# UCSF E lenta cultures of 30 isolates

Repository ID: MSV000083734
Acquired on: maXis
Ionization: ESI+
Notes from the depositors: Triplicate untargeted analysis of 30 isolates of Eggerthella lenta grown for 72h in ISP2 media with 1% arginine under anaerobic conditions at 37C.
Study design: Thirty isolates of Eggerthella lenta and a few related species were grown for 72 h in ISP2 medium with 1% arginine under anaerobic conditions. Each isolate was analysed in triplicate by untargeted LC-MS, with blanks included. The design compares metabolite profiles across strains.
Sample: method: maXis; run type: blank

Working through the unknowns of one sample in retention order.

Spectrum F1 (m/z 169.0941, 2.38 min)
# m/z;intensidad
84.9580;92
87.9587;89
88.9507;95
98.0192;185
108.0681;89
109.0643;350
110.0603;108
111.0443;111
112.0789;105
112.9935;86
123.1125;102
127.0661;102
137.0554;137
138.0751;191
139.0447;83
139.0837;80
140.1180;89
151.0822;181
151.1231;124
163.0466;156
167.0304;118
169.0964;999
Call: Mass differences fit CH2O to 139.0837.

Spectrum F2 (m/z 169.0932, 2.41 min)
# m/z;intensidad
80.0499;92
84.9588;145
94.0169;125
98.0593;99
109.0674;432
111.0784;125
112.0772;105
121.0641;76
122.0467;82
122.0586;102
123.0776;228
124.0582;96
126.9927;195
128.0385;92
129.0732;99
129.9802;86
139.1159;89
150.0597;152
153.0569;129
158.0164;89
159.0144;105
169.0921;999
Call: Unknown.

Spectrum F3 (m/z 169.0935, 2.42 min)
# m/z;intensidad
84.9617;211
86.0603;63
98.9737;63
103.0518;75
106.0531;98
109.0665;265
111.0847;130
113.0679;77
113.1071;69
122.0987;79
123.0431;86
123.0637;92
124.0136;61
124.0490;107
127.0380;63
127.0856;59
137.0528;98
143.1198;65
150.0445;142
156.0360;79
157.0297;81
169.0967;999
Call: Fragments with one fitting formula: 113.1071 C6H13N2+, 86.0603 C4H8NO+.

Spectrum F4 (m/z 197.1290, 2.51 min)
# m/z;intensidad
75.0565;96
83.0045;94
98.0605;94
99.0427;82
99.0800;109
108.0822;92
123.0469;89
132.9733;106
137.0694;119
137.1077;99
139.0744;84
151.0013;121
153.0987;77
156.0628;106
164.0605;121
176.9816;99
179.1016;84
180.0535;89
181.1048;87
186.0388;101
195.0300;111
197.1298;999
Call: Tentative composition C10H17N2O2+. This scan alone may not settle the call.

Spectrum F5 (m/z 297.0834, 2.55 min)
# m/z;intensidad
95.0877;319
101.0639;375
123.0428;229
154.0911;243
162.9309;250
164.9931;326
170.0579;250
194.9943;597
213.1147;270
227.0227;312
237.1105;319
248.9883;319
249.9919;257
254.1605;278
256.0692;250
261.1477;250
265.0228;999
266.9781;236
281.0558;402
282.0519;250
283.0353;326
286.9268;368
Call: Likely siloxane background ion. This scan alone may not settle the call. (p = 0.92)

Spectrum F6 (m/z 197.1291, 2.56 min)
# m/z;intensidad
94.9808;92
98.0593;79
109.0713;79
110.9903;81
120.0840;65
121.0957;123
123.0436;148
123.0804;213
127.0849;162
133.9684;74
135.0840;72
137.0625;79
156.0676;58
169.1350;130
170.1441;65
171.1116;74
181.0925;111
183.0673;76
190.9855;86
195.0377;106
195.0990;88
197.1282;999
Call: Tentative composition C10H17N2O2+.

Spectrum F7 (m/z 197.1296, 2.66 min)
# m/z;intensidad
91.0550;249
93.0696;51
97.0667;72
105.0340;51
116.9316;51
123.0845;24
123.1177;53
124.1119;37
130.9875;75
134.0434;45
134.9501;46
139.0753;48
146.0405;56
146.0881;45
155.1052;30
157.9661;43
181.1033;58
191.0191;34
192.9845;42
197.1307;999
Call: Fragments with one fitting formula: 124.1119 C8H14N+, 123.1177 C9H15+, 93.0696 C7H9+, 91.0550 C7H7+. Commonly read as 91.0550 (benzyl or tropylium), though other structures fit.

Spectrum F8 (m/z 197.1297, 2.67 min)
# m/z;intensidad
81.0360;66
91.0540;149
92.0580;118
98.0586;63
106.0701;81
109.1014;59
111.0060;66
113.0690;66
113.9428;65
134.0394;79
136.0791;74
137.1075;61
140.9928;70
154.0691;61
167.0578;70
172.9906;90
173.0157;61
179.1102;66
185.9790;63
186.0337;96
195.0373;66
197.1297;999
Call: Tentative composition C10H17N2O2+. This scan alone may not settle the call.
